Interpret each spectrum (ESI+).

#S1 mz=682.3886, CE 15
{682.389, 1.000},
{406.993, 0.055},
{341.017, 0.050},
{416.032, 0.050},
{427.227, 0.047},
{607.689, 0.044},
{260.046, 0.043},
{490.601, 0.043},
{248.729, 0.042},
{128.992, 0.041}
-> Composition C30H52N9O9+; not identified further. A better scan would help confirm this.

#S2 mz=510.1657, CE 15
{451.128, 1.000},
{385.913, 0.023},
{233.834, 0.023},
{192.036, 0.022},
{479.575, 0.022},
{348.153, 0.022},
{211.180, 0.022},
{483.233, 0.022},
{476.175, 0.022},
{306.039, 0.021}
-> No confident match or formula.

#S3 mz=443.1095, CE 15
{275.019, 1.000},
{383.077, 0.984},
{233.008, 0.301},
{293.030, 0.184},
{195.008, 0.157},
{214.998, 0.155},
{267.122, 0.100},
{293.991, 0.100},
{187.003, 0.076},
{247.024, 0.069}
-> Formula candidates: C21H19N2O9+, score 0.21.

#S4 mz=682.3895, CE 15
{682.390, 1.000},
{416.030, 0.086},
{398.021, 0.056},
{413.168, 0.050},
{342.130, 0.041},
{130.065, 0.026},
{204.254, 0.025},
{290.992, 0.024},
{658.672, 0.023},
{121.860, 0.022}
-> Composition C30H52N9O9+; not identified further. A better scan would help confirm this.

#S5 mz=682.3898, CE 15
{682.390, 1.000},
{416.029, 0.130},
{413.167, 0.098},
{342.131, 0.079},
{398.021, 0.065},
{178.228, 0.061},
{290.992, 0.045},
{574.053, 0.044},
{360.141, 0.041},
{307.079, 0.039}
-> Composition C30H52N9O9+; not identified further. A better scan would help confirm this.

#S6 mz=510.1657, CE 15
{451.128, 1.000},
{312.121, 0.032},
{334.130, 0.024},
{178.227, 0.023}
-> Not annotated.

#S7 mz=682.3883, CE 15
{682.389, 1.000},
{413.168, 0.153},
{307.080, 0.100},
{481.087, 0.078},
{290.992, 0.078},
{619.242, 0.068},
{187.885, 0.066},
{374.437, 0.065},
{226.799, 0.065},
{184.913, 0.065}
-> Composition C30H52N9O9+; not identified further. A better scan would help confirm this.

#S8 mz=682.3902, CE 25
{213.124, 1.000} C10H17N2O3+,
{682.390, 0.462} C30H52N9O9+ (precursor),
{70.065, 0.216} C4H8N+,
{470.273, 0.215} C20H36N7O6+,
{72.081, 0.180} C4H10N+,
{282.008, 0.178},
{258.146, 0.128},
{240.134, 0.113} C11H18N3O3+,
{286.140, 0.103} C12H20N3O5+,
{416.031, 0.087}
-> Ion C30H52N9O9+, likely [M+H]+ of C30H51N9O9; structure open. (p = 0.84).

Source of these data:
Organism listed for the study: Homo sapiens
Dataset: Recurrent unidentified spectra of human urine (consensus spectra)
